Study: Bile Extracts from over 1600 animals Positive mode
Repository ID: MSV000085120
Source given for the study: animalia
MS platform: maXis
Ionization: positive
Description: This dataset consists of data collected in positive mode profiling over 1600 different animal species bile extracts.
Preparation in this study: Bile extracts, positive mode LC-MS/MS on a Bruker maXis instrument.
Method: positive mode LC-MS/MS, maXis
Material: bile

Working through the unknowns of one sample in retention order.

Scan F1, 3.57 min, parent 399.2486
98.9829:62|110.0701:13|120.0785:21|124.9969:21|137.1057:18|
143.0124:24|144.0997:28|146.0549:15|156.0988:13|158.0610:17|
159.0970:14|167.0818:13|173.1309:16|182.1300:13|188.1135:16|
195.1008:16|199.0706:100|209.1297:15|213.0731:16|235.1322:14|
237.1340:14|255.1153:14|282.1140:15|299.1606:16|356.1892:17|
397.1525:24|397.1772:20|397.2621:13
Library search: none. No formula scored well. Fragments with one fitting formula: 173.1309 C13H17+, 137.1057 C8H13N2+.

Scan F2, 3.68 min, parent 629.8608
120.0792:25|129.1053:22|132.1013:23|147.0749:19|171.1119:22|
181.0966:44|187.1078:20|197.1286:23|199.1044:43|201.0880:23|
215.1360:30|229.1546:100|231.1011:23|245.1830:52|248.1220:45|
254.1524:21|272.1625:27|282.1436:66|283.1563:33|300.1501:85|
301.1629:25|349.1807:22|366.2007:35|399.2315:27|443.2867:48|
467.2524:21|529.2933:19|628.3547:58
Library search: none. No formula scored well. Fragments with one fitting formula: 147.0749 C5H11N2O3+, 132.1013 C6H14NO2+, 120.0792 C8H10N+. Possible markers: 120.0792 (phenylalanine immonium).

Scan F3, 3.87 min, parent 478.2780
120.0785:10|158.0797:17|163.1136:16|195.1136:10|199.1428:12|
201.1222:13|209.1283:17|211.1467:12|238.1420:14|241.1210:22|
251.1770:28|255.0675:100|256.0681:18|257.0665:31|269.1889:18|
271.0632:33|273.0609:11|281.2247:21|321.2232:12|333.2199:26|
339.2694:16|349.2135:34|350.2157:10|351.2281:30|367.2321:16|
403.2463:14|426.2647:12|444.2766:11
Ion formula probably C26H40NO7+.
Assigned peaks: 158.0797: C7H12NO3+; 211.1467: C16H19+; 238.1420: C13H20NO3+; 241.1210: C16H17O2+; 251.1770: C19H23+; 257.0665: C14H11NO4+•; 269.1889: C19H25O+; 281.2247: C21H29+; 321.2232: C16H33O6+; 333.2199: C24H29O+; 349.2135: C24H29O2+; 351.2281: C24H31O2+; 367.2321: C20H33NO5+•; 403.2463: C24H35O5+ loss of C2H5NO2

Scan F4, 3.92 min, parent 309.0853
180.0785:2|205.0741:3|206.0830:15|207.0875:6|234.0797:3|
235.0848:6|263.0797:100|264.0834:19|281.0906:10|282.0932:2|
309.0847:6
[M+H]+ of C17H12N2O4, probably Flazin, O=C(O)c1cc2c([nH]c3ccccc32)c(-c2ccc(CO)o2)n1. Class: Harmala alkaloids.
Ranked candidates for C17H12N2O4 [M+H]+: Flazin, O=C(O)c1cc2c([nH]c3ccccc32)c(-c2ccc(CO)o2)n1 (0.81); something else (0.19)
Assigned peaks: 206.0830: C14H10N2+•; 235.0848: C15H11N2O+ loss of C2H2O3; 263.0797: C16H11N2O2+ loss of CH2O2; 281.0906: C16H13N2O3+ loss of CO; 309.0847: C17H13N2O4+ (precursor)

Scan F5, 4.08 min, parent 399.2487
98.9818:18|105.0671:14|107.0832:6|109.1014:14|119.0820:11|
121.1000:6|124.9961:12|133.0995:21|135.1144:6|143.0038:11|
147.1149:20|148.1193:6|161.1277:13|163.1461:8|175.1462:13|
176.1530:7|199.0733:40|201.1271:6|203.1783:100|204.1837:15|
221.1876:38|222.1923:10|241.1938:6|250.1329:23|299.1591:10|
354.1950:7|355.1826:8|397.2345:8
[M+H]+ of C18H39O7P; best candidate, uncertain: Tri(butoxyethyl)phosphate, CCCCOCCOP(=O)(OCCOCCCC)OCCOCCCC. This scan alone may not settle the call.
Ranked candidates for C18H39O7P [M+H]+: Tri(butoxyethyl)phosphate, CCCCOCCOP(=O)(OCCOCCCC)OCCOCCCC (0.55); tris[1-(2-methylpropoxy)ethyl] phosphate, CC(C)COC(C)OP(=O)(OC(C)OCC(C)C)OC(C)OCC(C)C (0.09); something else (0.36)
Assigned peaks: 121.1000: C9H13+; 133.0995: C10H13+; 147.1149: C11H15+; 163.1461: C12H19+; 175.1462: C13H19+; 203.1783: C15H23+; 221.1876: C15H25O+; 299.1591: C12H28O6P+; 355.1826: C15H32O7P+ loss of C3H8

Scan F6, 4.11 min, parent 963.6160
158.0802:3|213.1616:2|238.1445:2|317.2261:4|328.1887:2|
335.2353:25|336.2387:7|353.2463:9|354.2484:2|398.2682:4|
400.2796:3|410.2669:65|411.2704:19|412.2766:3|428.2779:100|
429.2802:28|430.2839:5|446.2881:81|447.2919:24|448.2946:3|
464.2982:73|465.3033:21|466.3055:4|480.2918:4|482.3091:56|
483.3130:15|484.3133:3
Ion formula probably C52H87N2O14+. Class: Steroids and steroid derivatives.
Assigned peaks: 335.2353: C24H31O+; 353.2463: C24H33O2+; 410.2669: C26H36NO3+; 446.2881: C26H40NO5+; 464.2982: C26H42NO6+; 480.2918: C26H42NO7+

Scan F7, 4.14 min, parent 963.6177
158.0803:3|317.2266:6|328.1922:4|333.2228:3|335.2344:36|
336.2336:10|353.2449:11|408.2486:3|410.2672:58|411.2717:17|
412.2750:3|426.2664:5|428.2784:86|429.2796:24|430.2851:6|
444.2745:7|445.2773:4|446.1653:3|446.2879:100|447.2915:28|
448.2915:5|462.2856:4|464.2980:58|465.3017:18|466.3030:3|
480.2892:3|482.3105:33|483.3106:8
Ion formula probably C52H87N2O14+. Class: Steroids and steroid derivatives.
Assigned peaks: 335.2344: C24H31O+; 336.2336: C16H34NO6+; 353.2449: C24H33O2+; 410.2672: C26H36NO3+; 426.2664: C19H40NO9+; 444.2745: C19H42NO10+; 446.2879: C26H40NO5+; 464.2980: C26H42NO6+; 483.3106: C23H47O10+

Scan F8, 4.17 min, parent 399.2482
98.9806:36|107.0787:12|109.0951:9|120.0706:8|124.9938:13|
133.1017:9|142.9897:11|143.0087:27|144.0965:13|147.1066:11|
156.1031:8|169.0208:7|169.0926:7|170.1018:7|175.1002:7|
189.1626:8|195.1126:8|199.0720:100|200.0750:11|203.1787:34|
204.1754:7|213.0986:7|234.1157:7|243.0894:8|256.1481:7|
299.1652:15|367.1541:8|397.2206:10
[M+H]+ of C18H39O7P; best candidate, uncertain: Tri(butoxyethyl)phosphate, CCCCOCCOP(=O)(OCCOCCCC)OCCOCCCC. Class: Organic phosphoric acids and derivatives.
Ranked candidates for C18H39O7P [M+H]+: Tri(butoxyethyl)phosphate, CCCCOCCOP(=O)(OCCOCCCC)OCCOCCCC (0.60); tris[1-(2-methylpropoxy)ethyl] phosphate, CC(C)COC(C)OP(=O)(OC(C)OCC(C)C)OC(C)OCC(C)C (0.13); something else (0.27)
Assigned peaks: 143.0087: C2H8O5P+; 189.1626: C14H21+; 195.1126: C8H20O3P+; 199.0720: C6H16O5P+; 203.1787: C15H23+
